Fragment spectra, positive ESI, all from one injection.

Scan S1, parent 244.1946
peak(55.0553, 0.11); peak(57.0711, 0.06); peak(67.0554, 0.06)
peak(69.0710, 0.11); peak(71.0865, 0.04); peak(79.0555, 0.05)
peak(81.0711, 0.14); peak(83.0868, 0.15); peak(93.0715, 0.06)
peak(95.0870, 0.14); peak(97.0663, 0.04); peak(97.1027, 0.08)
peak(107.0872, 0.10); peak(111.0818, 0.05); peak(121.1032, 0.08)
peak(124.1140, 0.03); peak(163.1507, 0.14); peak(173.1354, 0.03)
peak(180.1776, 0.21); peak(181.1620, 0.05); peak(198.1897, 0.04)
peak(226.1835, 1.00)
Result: Neutral losses: H2O to 226.1835, CH2O2 + H2O to 180.1776. Retention 5.5 min.

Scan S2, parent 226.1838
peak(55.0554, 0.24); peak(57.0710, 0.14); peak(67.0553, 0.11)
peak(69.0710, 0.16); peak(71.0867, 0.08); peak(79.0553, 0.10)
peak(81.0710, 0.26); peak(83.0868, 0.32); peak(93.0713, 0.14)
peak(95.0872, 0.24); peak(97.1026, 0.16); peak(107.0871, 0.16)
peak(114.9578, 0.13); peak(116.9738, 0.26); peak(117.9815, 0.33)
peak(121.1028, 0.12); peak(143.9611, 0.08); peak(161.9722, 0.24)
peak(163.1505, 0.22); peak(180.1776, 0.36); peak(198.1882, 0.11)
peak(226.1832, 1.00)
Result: Neutral losses: CO to 198.1882, CH2O2 to 180.1776. Retention 5.5 min.

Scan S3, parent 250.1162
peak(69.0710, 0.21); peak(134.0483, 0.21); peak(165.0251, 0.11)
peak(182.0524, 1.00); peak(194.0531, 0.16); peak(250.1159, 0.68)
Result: Neutral losses: C4H8 to 194.0531, C5H8 to 182.0524. Retention 5.5 min.

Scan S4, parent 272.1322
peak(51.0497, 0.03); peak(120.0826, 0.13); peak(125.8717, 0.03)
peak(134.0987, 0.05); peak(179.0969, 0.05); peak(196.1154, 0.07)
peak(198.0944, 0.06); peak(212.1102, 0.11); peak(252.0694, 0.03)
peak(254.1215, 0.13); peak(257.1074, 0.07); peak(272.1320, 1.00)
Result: Neutral losses: H2O to 254.1215, C2H4O2 to 212.1102. Retention 5.6 min.

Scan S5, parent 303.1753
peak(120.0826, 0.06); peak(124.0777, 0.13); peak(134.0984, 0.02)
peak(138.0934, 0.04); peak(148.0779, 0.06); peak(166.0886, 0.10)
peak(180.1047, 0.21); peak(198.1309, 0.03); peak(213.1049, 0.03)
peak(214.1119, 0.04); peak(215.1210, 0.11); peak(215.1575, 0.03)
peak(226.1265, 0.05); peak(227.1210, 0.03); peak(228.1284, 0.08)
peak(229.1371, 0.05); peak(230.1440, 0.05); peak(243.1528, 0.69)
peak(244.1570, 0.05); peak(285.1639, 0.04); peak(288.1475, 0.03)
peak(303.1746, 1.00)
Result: Neutral losses: C2H4O2 to 243.1528. Tentative formulas, best first: C14H27N2O3S+ 0.31. Retention 5.7 min.

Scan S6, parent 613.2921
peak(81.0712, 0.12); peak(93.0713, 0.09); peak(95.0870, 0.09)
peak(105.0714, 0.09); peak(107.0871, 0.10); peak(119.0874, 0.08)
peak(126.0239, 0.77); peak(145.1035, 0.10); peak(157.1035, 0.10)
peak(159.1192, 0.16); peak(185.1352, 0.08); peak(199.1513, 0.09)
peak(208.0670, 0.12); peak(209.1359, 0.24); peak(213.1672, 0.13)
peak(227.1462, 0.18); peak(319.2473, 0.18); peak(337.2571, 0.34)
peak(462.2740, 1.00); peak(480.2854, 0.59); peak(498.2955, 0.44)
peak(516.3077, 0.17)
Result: Unassigned. Retention 5.8 min.

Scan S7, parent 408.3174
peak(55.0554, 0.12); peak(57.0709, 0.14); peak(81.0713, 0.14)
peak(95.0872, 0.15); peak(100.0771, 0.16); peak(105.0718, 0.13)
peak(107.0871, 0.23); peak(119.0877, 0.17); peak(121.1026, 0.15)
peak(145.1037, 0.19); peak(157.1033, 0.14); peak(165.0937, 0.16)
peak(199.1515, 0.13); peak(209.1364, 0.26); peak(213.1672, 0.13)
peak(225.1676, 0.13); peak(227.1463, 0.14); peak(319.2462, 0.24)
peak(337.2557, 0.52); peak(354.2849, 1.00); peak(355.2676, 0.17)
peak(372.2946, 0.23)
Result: Neutral losses: 2 H2O to 372.2946, 3 H2O to 354.2849. Retention 5.8 min.

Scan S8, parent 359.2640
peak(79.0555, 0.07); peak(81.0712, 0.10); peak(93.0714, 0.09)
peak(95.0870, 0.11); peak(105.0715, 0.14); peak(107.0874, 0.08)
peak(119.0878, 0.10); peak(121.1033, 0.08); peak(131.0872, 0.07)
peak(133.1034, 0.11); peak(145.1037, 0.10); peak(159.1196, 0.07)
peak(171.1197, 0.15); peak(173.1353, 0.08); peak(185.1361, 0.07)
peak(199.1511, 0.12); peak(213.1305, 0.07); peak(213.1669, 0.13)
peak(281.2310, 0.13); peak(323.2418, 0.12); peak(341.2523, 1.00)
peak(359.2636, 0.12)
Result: Neutral losses: H2O to 341.2523, 2 H2O to 323.2418. Retention 5.8 min.

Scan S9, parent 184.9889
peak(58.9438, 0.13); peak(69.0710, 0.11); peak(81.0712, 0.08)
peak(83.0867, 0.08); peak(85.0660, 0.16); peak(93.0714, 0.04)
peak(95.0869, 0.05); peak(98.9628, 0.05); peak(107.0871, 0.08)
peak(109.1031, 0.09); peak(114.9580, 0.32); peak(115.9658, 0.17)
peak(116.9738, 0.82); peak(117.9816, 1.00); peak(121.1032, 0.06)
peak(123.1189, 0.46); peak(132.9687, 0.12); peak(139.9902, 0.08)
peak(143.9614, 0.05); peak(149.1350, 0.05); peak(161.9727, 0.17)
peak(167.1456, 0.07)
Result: Likely inorganic or metal-containing ion. A better scan would help confirm this. Confidence 0.78. Retention 5.8 min.

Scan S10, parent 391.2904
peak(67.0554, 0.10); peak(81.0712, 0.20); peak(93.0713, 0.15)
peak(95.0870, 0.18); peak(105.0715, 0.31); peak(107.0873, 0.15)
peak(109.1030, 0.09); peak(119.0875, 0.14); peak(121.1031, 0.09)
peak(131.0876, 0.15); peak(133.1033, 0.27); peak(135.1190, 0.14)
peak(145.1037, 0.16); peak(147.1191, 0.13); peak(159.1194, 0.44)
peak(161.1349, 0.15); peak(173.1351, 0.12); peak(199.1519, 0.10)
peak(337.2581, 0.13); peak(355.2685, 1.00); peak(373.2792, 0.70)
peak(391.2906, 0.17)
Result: Neutral losses: H2O to 373.2792, 2 H2O to 355.2685, 3 H2O to 337.2581. Retention 5.8 min.

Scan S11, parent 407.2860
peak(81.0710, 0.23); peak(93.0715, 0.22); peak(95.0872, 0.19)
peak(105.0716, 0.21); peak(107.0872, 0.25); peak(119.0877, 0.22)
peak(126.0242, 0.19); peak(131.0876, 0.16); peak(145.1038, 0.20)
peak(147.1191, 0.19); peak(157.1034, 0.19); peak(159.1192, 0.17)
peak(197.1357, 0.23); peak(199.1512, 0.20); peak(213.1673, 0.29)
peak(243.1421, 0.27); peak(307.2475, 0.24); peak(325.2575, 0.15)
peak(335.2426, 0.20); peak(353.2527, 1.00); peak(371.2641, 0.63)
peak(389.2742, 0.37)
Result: Neutral losses: H2O to 389.2742, 2 H2O to 371.2641, 3 H2O to 353.2527. Retention 5.8 min.

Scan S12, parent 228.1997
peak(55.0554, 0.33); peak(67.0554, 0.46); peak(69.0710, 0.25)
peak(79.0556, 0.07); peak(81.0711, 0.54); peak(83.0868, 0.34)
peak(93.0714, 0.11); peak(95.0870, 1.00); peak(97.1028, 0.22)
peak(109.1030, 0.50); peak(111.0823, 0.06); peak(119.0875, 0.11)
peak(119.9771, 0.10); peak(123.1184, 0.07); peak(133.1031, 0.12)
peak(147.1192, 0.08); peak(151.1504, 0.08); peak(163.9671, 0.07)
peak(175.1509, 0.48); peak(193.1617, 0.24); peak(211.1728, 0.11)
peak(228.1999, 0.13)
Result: Neutral losses: NH3 to 211.1728, H2O + NH3 to 193.1617. Retention 6.0 min.

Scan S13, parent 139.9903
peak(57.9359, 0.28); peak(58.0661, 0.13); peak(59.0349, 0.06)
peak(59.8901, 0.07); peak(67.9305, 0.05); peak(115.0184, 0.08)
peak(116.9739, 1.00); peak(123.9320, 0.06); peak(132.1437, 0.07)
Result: Likely inorganic or metal-containing ion. Confidence 0.80. Retention 6.0 min.

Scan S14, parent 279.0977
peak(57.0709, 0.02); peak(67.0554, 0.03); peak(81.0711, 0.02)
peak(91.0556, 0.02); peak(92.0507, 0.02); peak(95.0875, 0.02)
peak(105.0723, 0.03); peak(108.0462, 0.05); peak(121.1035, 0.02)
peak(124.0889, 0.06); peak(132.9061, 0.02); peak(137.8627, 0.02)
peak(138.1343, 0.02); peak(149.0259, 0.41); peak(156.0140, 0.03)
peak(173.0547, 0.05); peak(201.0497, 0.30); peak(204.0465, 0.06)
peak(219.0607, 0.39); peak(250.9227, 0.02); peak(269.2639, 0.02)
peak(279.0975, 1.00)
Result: Neutral losses: C6H6 to 201.0497. Low-mass fragments fit 173.0547 C6H9N2O4+. Retention 6.0 min.

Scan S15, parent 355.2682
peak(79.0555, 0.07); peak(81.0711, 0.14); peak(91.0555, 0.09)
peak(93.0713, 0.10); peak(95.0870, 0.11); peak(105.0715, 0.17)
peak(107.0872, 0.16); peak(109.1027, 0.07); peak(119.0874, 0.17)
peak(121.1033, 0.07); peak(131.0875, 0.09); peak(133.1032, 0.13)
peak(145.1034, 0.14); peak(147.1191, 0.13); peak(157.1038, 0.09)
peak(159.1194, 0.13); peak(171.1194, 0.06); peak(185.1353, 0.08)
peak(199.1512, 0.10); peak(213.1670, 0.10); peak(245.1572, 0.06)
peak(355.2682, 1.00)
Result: Unassigned. Retention 6.2 min.

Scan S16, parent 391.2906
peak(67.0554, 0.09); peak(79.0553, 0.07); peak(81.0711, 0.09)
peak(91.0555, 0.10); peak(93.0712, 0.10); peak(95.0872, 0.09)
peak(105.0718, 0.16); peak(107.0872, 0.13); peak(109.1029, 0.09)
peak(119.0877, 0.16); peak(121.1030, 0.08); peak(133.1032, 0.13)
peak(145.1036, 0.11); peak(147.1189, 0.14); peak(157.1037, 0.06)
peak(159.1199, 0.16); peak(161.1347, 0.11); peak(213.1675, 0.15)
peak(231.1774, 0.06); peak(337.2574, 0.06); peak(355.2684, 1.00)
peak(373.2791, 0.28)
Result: Neutral losses: H2O to 373.2791, 2 H2O to 355.2684. Tentative formulas, best first: C18H39N4O5+ 0.09. Retention 6.2 min.

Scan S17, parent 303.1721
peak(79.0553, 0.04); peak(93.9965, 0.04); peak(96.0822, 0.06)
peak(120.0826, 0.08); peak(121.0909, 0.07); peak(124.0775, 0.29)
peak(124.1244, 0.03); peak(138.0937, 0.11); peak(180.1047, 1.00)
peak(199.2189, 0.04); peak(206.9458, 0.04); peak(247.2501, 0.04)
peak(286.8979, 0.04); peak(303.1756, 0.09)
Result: Ion formula probably C17H23N2O3+. Possibly formed in the source. Some main peaks are unassigned, so the spectrum may be mixed. Retention 6.2 min.

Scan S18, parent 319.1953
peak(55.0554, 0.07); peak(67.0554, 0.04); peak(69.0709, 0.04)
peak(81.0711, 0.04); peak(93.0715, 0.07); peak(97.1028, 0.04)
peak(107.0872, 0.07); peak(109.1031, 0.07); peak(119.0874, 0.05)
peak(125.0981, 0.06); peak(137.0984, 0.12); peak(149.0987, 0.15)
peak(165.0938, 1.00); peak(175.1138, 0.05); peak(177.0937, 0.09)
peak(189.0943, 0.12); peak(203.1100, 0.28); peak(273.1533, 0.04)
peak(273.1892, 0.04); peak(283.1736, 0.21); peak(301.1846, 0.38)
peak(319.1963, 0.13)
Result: Neutral losses: H2O to 301.1846, 2 H2O to 283.1736. Tentative formulas, best first: C16H31O4S+ 0.21. Retention 6.2 min.

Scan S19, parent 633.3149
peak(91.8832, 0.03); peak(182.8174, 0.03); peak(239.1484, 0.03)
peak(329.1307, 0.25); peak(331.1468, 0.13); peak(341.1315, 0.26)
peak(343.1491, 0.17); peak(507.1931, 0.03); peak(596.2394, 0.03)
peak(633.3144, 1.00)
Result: Tentative formulas, best first: C30H49O14+ 0.18. Retention 6.3 min.

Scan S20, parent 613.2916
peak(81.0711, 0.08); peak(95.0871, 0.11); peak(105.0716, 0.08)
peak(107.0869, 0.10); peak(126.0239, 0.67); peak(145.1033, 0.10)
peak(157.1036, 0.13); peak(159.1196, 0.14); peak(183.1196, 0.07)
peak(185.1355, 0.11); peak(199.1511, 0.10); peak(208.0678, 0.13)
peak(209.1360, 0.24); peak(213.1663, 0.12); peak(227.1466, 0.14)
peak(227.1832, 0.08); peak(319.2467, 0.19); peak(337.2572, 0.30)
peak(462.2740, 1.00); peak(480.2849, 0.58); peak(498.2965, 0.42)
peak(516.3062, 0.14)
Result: No annotation. Retention 6.3 min.

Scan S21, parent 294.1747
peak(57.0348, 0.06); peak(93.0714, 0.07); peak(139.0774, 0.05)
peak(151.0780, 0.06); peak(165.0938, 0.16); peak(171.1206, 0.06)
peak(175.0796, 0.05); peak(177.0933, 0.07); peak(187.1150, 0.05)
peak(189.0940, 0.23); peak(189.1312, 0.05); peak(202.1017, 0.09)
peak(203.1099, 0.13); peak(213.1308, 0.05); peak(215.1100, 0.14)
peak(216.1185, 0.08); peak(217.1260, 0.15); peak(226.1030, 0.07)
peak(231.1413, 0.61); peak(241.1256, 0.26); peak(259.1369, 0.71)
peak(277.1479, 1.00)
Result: Neutral losses: NH3 to 277.1479, H2O + NH3 to 259.1369. Tentative formulas, best first: C13H28NO4S+ 0.15. Retention 6.3 min.

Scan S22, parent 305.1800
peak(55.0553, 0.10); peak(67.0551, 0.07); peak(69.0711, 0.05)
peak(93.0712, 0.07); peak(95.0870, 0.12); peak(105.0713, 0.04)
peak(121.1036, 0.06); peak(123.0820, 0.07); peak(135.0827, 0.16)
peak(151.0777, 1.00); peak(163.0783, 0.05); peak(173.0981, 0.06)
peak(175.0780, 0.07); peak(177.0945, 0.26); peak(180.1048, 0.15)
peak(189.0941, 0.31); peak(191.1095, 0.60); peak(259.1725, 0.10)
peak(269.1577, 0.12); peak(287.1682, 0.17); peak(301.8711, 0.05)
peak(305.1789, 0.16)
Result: Neutral losses: H2O to 287.1682, 2 H2O to 269.1577. Retention 6.4 min.

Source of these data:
Organism or sample type: Mus musculus
Mass spectrometer: Q Exactive
Study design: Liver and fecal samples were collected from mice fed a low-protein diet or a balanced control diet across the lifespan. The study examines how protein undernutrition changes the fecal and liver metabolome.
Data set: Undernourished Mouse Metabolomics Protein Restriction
